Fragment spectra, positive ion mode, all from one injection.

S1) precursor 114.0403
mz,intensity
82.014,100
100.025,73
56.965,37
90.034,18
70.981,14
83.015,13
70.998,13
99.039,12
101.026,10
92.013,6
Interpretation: Probably not a sample metabolite as such: magnesium adduct ion, MgC3H8NO2+. tR 0.7 min.

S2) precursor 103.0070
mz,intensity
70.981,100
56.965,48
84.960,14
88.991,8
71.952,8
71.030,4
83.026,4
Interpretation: Probably not a sample metabolite as such: calcium adduct ion, CaC2H7O2+. tR 0.7 min.

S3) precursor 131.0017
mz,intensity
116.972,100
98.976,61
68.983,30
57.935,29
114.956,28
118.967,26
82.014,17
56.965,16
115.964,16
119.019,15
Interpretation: Likely inorganic or metal-containing ion. tR 0.7 min.

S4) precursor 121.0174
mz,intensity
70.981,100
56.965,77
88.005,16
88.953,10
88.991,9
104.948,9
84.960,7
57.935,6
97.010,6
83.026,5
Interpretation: Likely inorganic or metal-containing ion. tR 0.7 min.

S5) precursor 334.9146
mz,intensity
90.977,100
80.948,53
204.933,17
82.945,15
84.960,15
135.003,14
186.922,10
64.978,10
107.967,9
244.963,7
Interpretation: Likely inorganic or metal-containing ion. tR 0.7 min.

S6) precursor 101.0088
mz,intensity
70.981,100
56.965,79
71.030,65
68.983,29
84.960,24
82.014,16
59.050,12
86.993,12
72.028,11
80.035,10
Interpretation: Losses from the precursor: CH4O to 68.983. Formula: undetermined. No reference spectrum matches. tR 0.7 min.

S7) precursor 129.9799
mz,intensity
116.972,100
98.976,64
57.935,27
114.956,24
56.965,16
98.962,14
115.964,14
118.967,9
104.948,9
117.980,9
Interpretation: Likely inorganic or metal-containing ion. tR 0.7 min.

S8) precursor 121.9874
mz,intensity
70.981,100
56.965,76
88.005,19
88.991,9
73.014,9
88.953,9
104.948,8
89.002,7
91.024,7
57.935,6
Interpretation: Likely inorganic or metal-containing ion. tR 0.7 min.

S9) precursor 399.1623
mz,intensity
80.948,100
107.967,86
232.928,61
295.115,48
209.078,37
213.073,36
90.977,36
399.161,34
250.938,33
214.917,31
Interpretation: Composition C17H28NaO9+; not identified further. A better scan would help confirm this. Some main peaks are unassigned, so the spectrum may be mixed. tR 0.8 min.

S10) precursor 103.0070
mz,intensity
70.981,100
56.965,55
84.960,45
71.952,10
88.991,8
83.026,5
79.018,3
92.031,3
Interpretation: Likely inorganic or metal-containing ion. tR 0.9 min.

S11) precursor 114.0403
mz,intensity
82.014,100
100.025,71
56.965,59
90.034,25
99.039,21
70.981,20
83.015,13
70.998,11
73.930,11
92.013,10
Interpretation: Probably not a sample metabolite as such: magnesium adduct ion, MgC3H8NO2+. tR 0.9 min.

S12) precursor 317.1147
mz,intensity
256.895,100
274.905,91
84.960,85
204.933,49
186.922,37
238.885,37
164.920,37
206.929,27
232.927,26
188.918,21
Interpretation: Formula: undetermined. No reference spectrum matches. tR 0.9 min.

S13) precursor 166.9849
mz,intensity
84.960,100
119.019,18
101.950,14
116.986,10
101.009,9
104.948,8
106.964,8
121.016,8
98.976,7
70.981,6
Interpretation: Probably not a sample metabolite as such: calcium adduct ion, CaCH4N4O2Na+. tR 0.9 min.

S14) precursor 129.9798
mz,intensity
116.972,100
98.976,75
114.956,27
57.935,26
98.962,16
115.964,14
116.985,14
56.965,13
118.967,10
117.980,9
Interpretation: Likely inorganic or metal-containing ion. tR 0.9 min.

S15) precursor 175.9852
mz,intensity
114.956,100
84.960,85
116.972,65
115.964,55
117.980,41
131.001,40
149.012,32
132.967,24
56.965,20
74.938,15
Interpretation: Likely inorganic or metal-containing ion. tR 0.9 min.

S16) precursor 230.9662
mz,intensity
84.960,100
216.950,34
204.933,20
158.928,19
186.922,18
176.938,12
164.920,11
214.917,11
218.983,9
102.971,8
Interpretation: Likely inorganic or metal-containing ion. tR 0.9 min.

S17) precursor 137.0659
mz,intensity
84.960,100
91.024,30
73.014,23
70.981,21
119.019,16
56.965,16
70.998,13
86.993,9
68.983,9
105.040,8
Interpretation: Probably not a sample metabolite as such: magnesium adduct ion, MgC3H13O4+. tR 0.9 min.

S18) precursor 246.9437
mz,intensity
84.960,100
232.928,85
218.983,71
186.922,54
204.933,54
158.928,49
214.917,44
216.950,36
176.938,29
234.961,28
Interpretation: Likely inorganic or metal-containing ion. tR 1.0 min.

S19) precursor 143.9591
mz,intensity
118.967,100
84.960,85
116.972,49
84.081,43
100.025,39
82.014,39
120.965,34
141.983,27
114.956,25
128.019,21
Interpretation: Likely inorganic or metal-containing ion. tR 1.0 min.

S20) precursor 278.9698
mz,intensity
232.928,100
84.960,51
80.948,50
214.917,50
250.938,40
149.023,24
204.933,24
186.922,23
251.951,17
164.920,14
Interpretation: Likely inorganic or metal-containing ion. tR 1.0 min.

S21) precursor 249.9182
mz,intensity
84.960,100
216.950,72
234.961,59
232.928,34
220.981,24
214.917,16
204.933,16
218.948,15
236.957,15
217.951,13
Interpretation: Likely inorganic or metal-containing ion. tR 1.0 min.

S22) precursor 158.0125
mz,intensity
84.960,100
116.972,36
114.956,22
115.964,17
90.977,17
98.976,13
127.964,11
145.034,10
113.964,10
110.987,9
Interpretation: Likely inorganic or metal-containing ion. tR 1.0 min.

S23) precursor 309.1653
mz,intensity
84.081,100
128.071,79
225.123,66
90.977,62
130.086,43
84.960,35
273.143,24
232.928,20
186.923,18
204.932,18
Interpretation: [M+H]+ of C12H24N2O7; best candidate, uncertain: fructosyl-lysine, NC(CCCCNCC(=O)C(O)C(O)C(O)CO)C(=O)O. Likely class: Carboxylic acids and derivatives. tR 1.0 min.
Ranked candidates for C12H24N2O7 [M+H]+: fructosyl-lysine, NC(CCCCNCC(=O)C(O)C(O)C(O)CO)C(=O)O 0.61 | NCCCCC(NCC1(O)OCC(O)C(O)C1O)C(=O)O 0.03 | NC(CCCCNCC1(O)OCC(O)C(O)C1O)C(=O)O 0.03 | none of these 0.33

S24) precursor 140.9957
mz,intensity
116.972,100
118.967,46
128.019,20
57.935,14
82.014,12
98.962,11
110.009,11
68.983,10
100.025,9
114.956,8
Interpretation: Likely inorganic or metal-containing ion. tR 1.0 min.

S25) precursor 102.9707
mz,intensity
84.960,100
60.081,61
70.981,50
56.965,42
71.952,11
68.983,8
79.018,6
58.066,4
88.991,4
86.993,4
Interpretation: Losses from the precursor: H2O to 84.960, CH2O2 to 56.965. Formula: undetermined. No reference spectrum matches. tR 1.0 min.

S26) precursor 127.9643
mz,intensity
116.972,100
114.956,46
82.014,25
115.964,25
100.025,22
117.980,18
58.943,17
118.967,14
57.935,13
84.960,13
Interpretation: Likely inorganic or metal-containing ion. tR 1.0 min.

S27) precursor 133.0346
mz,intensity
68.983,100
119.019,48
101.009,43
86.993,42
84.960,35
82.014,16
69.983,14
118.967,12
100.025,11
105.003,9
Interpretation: Probably not a sample metabolite as such: magnesium adduct ion, MgC3H9O4+. tR 1.0 min.

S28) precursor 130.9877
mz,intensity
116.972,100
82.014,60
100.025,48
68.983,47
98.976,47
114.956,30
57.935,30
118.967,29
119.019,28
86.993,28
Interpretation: Likely inorganic or metal-containing ion. tR 1.1 min.

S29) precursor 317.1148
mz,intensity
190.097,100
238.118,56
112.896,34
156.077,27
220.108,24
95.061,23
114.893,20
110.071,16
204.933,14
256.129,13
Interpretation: By mass alone: 110.071 C5H8N3+, 95.061 C5H7N2+. Formula: undetermined. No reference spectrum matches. tR 1.1 min.

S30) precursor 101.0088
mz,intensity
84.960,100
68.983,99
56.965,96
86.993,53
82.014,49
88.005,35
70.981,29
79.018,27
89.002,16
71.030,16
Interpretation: Losses from the precursor: CH4O to 68.983. Formula: undetermined. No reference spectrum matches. tR 1.1 min.

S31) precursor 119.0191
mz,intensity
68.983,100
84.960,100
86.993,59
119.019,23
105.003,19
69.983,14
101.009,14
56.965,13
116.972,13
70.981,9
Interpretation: Probably not a sample metabolite as such: magnesium adduct ion, MgC2H7O4+. tR 1.1 min.

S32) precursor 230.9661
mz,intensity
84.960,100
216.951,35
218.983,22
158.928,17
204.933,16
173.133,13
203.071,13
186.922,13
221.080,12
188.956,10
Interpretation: Likely inorganic or metal-containing ion. tR 1.1 min.

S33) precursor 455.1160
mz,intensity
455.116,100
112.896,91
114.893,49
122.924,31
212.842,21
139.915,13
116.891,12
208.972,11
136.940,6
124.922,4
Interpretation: Tentative composition C18H24NaO12+. A better scan would help confirm this. Some main peaks are unassigned, so the spectrum may be mixed. tR 1.2 min.

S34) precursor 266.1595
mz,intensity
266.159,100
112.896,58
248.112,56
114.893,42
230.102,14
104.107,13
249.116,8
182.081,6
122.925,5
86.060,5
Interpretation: Losses from the precursor: C6H10O5 to 104.107. Tentative composition C11H24NO6+. This spectrum alone may not be enough to confirm it. Some main peaks are unassigned, so the spectrum may be mixed. tR 1.2 min.

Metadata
Source: Nelumbo nucifera
MS platform: Q Exactive
Study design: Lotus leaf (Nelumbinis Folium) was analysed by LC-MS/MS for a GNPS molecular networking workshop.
Method: Q Exactive
Material: leaf
Dataset: Workshop molecular network
MassIVE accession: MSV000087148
